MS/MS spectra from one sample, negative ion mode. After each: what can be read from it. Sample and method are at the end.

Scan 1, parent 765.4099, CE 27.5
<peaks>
61.9883/6
66.9105/3
71.0138/7 C3H3O2-
78.9591/9
78.9860/5 CH3O2S-
79.9573/17
80.9651/71 HO3S-
94.9810/19 CH3O3S-
96.9602/5 HO4S-
97.0294/3 C5H5O2-
101.0239/5 C4H5O3-
106.9807/3 C2H3O3S-
122.9754/6 C2H3O4S-
134.9753/6 C3H3O4S-
148.9911/5 C4H5O4S-
152.9861/7 C3H5O5S-
164.9862/15 C4H5O5S-
211.1341/3 C12H19O3-
217.9259/4
225.0069/20 C6H9O7S-
255.2329/14 C16H31O2-
263.1260/3
277.2149/3
306.8376/4
313.3878/4
765.4080/100 C37H65O14S- precursor
</peaks>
Best ion formula, uncertain: C37H65O14S-. Estimated probability 0.50.

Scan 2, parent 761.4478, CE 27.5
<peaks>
57.0344/6 C3H5O-
59.0138/15 C2H3O2-
61.9884/9
68.9980/4 C3HO2-
71.0138/15 C3H3O2-
73.0293/4 C3H5O2-
83.0501/5 C5H7O-
85.0294/5 C4H5O2-
89.0243/5 C3H5O3-
97.0659/4
101.0243/6 C4H5O3-
106.0423/8
107.0503/7 C7H7O-
109.0659/4
113.0242/7 C5H5O3-
125.0242/5 C6H5O3-
161.0456/4 C6H9O5-
177.1282/30 C12H17O-
195.1390/58 C12H19O2-
203.1077/32 C13H15O2-
221.1183/21 C13H17O3-
229.1232/18 C15H17O2-
235.0822/5 C9H15O7-
237.1496/54 C14H21O3-
238.1515/6
247.1337/84 C15H19O3-
248.1361/5
253.0920/9
265.1440/17 C15H21O4-
277.2170/100 C18H29O2-
278.2203/8
457.2086/12 C22H33O10-
483.2230/24 C24H35O10-
501.2330/10
743.4388/9 C42H63O11- (H2O lost)
761.4478/81 C42H65O12- precursor
</peaks>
Best ion formula, uncertain: C42H65O12-. Estimated probability 0.86.

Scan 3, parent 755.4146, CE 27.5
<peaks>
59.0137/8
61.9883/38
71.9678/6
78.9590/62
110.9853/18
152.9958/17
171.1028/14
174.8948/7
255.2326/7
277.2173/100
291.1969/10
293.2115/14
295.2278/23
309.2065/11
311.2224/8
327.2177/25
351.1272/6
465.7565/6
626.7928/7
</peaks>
Small ions: 171.1028 C9H15O3-, 59.0137 C2H3O2-.

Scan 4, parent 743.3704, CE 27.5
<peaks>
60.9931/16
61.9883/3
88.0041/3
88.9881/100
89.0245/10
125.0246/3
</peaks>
Ranked ion formulas (unconfirmed): C46H51N2O7- (92% of fragment height). Small ions: 89.0245 C3H5O3-.

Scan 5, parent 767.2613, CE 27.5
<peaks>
57.0345/7 C3H5O-
59.0138/43 C2H3O2-
71.0139/27 C3H3O2-
72.9931/8 C2HO3-
75.0087/19 C2H3O3-
83.0139/3 C4H3O2-
85.0295/27 C4H5O2-
87.0087/11 C3H3O3-
89.0244/7 C3H5O3-
95.0137/6 C5H3O2-
99.0089/12 C4H3O3-
103.0035/3 C3H3O4-
107.0139/5
113.0245/33 C5H5O3-
121.0295/3 C7H5O2-
125.0243/6 C6H5O3-
151.0036/21
169.0140/9 C7H5O5-
178.9981/7
187.1122/6 C13H15O-
205.1234/6 C13H17O2-
249.0615/20 C9H13O8-
267.0721/24 C9H15O9-
301.0352/38 C15H9O7-
302.0385/3
313.0559/3 C13H13O9-
455.1907/3
457.1706/3
465.0673/7
499.1815/5 C23H31O12-
517.1907/3
591.2268/5
615.0998/15
616.0963/3
749.2515/5 C32H45O20- (H2O lost)
767.2607/100 C32H47O21- precursor
</peaks>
C32H47O21-; most likely C32H48O21 as [M-H]-. No structure assigned. Estimated probability 0.72.

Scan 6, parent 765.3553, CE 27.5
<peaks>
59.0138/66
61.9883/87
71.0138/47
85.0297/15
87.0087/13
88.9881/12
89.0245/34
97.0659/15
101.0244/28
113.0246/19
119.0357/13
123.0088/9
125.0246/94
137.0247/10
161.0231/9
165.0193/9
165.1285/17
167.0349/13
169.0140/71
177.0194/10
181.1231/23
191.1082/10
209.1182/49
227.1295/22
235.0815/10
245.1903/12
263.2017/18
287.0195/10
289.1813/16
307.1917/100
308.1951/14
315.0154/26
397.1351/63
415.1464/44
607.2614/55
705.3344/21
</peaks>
Losses from the precursor: C2H4O2 to 705.3344. Small ions: 165.1285 C11H17O-, 125.0246 C6H5O3-, 119.0357 C4H7O4-, 113.0246 C5H5O3-, 101.0244 C4H5O3-, 97.0659 C6H9O-, 89.0245 C3H5O3-, 87.0087 C3H3O3-, 85.0297 C4H5O2-, 71.0138 C3H3O2-, 59.0138 C2H3O2-.

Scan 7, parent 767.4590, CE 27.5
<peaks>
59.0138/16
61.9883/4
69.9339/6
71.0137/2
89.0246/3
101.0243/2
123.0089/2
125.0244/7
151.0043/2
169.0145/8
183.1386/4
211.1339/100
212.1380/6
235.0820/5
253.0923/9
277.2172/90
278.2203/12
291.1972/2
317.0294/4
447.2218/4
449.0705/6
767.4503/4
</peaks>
Small ions: 125.0244 C6H5O3-, 59.0138 C2H3O2-.

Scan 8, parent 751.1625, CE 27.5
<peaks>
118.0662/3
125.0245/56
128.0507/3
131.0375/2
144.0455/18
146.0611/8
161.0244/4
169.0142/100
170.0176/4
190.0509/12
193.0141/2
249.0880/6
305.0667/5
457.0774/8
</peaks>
Ranked ion formulas (unconfirmed): C35H31N2O17- (96% of fragment height). Small ions: 125.0245 C6H5O3-.

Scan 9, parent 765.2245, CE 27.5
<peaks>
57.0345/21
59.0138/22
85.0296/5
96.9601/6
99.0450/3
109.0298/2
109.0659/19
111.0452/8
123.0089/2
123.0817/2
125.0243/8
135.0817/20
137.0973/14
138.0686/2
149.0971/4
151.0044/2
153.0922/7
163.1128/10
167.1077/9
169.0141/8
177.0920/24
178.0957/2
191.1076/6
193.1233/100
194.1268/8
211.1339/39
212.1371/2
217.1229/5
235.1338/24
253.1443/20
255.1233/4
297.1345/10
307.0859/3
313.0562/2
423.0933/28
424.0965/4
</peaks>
Small ions: 163.1128 C11H15O-, 137.0973 C9H13O-, 135.0817 C9H11O-, 125.0243 C6H5O3-, 111.0452 C6H7O2-, 109.0659 C7H9O-, 85.0296 C4H5O2-, 59.0138 C2H3O2-, 57.0345 C3H5O-.

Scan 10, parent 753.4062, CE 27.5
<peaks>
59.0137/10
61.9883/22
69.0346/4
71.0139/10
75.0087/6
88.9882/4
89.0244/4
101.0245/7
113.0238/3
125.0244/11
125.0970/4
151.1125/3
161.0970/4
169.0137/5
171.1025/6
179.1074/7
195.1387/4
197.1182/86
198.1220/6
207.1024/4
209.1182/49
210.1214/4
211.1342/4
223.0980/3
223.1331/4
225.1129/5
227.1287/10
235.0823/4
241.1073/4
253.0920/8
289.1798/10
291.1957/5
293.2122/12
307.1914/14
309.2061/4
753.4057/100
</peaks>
Small ions: 171.1025 C9H15O3-, 125.0244 C6H5O3-, 101.0245 C4H5O3-, 75.0087 C2H3O3-, 71.0139 C3H3O2-, 59.0137 C2H3O2-.

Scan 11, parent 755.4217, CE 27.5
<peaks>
59.0139/8 C2H3O2-
61.9883/29
71.0139/7 C3H3O2-
78.9591/16
89.0244/4 C3H5O3-
101.0244/7 C4H5O3-
111.0817/8 C7H11O-
113.0242/3
125.0245/10 C6H5O3-
152.9957/7
161.0455/3
165.1286/15 C11H17O-
167.1073/2
169.0135/5 C7H5O5-
183.1389/100 C11H19O2-
184.1423/7
195.1389/9 C12H19O2-
197.1183/4
205.1229/4 C13H17O2-
209.1182/8 C12H17O3-
211.1337/2
223.1335/18 C13H19O3-
227.1288/11 C12H19O4-
235.0824/4
253.0927/14 C9H17O8-
291.1966/79 C18H27O3-
292.2003/9
293.2111/3
309.2071/8 C18H29O4-
445.2013/7
463.2174/6
669.3481/22 C34H53O13- (C5H10O lost)
670.3548/4
737.4121/15 C39H61O13- (H2O lost)
738.4137/3
755.4169/14 C39H63O14- precursor
</peaks>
Best ion formula, uncertain: C39H63O14-. Estimated probability 0.66.

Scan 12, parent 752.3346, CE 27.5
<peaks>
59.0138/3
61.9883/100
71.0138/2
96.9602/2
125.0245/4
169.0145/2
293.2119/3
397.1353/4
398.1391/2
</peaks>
Ranked ion formulas (unconfirmed): C33H54NO18- (90% of fragment height).

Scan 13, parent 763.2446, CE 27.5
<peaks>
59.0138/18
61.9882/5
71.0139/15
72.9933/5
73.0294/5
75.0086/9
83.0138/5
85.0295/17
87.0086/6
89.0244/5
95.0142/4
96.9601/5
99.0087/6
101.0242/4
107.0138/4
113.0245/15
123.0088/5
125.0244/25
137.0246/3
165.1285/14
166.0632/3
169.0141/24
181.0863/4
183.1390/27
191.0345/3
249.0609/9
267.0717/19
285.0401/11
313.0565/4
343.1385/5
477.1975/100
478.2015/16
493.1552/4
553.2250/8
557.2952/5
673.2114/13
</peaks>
Small ions: 165.1285 C11H17O-, 125.0244 C6H5O3-, 113.0245 C5H5O3-, 99.0087 C4H3O3-, 89.0244 C3H5O3-, 87.0086 C3H3O3-, 85.0295 C4H5O2-, 83.0138 C4H3O2-, 75.0086 C2H3O3-, 71.0139 C3H3O2-, 59.0138 C2H3O2-.

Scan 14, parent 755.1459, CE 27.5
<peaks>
59.0138/5 C2H3O2-
71.0137/4
85.0290/2
95.0137/3
97.0289/2
107.0139/10
111.0083/3
123.0089/15
125.0245/64 C6H5O3-
126.0271/2
136.9873/2
139.0037/6
140.0118/5
151.0038/9
168.0062/6
169.0142/58 C7H5O5-
170.0173/3
313.0568/4
449.0705/3
451.1241/41 C21H23O11-
452.1270/6
603.1355/100 C28H27O15-
604.1385/20
755.1460/25 C35H31O19- precursor
</peaks>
Tentatively O=C(OCC1OC(OCCc2ccc(O)cc2)C(O)C(OC(=O)c2cc(O)c(O)c(O)c2)C1OC(=O)c1cc(O)c(O)c(O)c1)c1cc(O)c(O)c(O)c1 or a related isomer (C35H32O19, [M-H]-). Likely class: Tannins. Estimated probability 0.50.
Possible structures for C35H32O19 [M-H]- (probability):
  O=C(OCC1OC(OCCc2ccc(O)cc2)C(O)C(OC(=O)c2cc(O)c(O)c(O)c2)C1OC(=O)c1cc(O)c(O)c(O)c1)c1cc(O)c(O)c(O)c1 0.20
  not listed 0.80

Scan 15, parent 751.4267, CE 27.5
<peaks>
59.0139/8 C2H3O2-
61.9884/5
71.0137/5 C3H3O2-
78.9588/2
87.0085/2
89.0241/4 C3H5O3-
96.9602/8
96.9696/2
101.0243/5 C4H5O3-
113.0245/2
125.0244/3
169.0140/5 C7H5O5-
177.1284/15 C12H17O-
195.1389/86 C12H19O2-
196.1429/5
221.1179/3
223.1340/5 C13H19O3-
235.0821/2
239.1290/7 C13H19O4-
253.0930/7 C9H17O8-
275.2007/2
293.2123/27 C18H29O3-
294.2149/3
309.2062/2
449.0718/3
457.2074/2
475.2184/5 C22H35O11-
751.4268/100 C40H63O13- precursor
</peaks>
Best ion formula, uncertain: C40H63O13-. Estimated probability 0.63.

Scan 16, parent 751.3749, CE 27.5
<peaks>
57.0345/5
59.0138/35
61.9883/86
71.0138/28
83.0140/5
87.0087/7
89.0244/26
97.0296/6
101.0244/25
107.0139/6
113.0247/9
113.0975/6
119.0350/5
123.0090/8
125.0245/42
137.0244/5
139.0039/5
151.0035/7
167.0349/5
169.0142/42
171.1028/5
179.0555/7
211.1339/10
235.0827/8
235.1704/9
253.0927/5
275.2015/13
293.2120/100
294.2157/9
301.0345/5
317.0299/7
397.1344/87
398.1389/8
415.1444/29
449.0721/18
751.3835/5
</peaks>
Ranked ion formulas (unconfirmed): C40H55N4O8S- (100% of fragment height). Small ions: 171.1028 C9H15O3-, 125.0245 C6H5O3-, 113.0975 C7H13O-, 113.0247 C5H5O3-, 101.0244 C4H5O3-, 97.0296 C5H5O2-, 89.0244 C3H5O3-, 87.0087 C3H3O3-, 83.0140 C4H3O2-, 71.0138 C3H3O2-, 59.0138 C2H3O2-.

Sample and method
Species named by the depositors: Calliandra haematocephala
Instrument: Q Exactive
Title: Reference metabolome of Calliandra haematocephala, several tissues, redundant spectra removed
